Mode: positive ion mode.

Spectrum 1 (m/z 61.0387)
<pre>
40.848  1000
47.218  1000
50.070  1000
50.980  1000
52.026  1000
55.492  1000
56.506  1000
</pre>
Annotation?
Ion formula probably CH5N2O+. This scan alone may not settle the call. Some main peaks are unassigned, so the spectrum may be mixed. RT 24.9 min. Energy setting: 20.

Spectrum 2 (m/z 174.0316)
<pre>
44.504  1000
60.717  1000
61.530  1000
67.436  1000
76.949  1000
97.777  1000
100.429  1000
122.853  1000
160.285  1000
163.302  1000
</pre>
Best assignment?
Reads as inorganic or metal-containing ion. This scan alone may not settle the call. Estimated probability 0.77. RT 24.9 min. Energy setting: 20.

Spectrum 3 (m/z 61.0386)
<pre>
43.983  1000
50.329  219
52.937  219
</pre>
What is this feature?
Ion formula probably CH5N2O+. This scan alone may not settle the call. Some main peaks are unassigned, so the spectrum may be mixed. RT 24.9 min. Energy setting: 20.

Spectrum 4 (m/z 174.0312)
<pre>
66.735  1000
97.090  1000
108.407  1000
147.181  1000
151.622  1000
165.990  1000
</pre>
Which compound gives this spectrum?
Reads as inorganic or metal-containing ion. This scan alone may not settle the call. Estimated probability 0.78. RT 24.9 min. Energy setting: 20.

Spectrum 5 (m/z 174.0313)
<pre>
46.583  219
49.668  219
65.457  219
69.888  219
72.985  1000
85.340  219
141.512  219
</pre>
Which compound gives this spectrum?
Reads as inorganic or metal-containing ion. This scan alone may not settle the call. Estimated probability 0.78. RT 24.9 min. Energy setting: 20.

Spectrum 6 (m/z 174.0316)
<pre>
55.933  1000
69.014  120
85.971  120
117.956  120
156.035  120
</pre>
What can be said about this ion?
Reads as inorganic or metal-containing ion. Estimated probability 0.65. RT 25.0 min. Energy setting: 20.

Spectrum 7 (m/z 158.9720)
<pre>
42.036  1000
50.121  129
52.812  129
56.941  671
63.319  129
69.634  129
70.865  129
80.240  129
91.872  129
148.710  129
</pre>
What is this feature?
Reads as inorganic or metal-containing ion. This scan alone may not settle the call. Estimated probability 0.78. RT 25.0 min. Energy setting: 20.

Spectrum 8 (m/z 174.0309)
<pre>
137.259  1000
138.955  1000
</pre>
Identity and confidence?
Reads as inorganic or metal-containing ion. This scan alone may not settle the call. Estimated probability 0.78. RT 25.0 min. Energy setting: 20.

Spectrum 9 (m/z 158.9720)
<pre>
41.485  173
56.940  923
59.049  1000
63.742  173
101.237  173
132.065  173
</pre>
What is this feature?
Reads as inorganic or metal-containing ion. This scan alone may not settle the call. Estimated probability 0.78. RT 25.0 min. Energy setting: 20.

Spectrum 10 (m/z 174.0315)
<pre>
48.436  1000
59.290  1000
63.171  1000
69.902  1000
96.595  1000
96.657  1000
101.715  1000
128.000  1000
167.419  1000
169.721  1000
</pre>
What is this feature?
Reads as inorganic or metal-containing ion. This scan alone may not settle the call. Estimated probability 0.78. RT 25.0 min. Energy setting: 20.

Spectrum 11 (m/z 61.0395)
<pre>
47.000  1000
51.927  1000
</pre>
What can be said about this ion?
Ion formula probably CH5N2O+. This scan alone may not settle the call. Some main peaks are unassigned, so the spectrum may be mixed. RT 25.1 min. Energy setting: 20.

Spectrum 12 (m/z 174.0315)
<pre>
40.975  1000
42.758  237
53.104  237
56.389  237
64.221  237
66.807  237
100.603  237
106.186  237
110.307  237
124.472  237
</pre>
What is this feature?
Reads as inorganic or metal-containing ion. This scan alone may not settle the call. Estimated probability 0.78. RT 25.2 min. Energy setting: 20.

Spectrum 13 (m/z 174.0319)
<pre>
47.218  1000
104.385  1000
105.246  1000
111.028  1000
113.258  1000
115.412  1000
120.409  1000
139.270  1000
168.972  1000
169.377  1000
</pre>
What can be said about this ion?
Reads as inorganic or metal-containing ion. This scan alone may not settle the call. Estimated probability 0.78. RT 25.2 min. Energy setting: 20.

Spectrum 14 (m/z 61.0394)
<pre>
44.012  1000 [CH2NO+ loss of NH3]
46.693  237
57.303  237
</pre>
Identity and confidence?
Likely Urea, NC(N)=O (CH4N2O, [M+H]+). This scan alone may not settle the call. Estimated probability 0.74. RT 25.2 min. Energy setting: 20.
Possible structures for CH4N2O [M+H]+ (probability): 74% Urea, NC(N)=O; 26% something else

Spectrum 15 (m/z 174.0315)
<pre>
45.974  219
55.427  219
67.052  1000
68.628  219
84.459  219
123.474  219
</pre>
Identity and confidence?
Reads as inorganic or metal-containing ion. This scan alone may not settle the call. Estimated probability 0.78. RT 25.2 min. Energy setting: 20.

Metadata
Organism: Homo sapiens
Mass spectrometer: Bruker TIMS tof MS
Extract: FASP filtrate
Material: urine
Sample metadata: factor: Metabolite peak Area; chromatography: Reversed phase; Bruker Intensity Solo 1.8 C18-2 (2.1 × 100 mm 1.8 μm 90 Å); sample source: Urine
Dataset: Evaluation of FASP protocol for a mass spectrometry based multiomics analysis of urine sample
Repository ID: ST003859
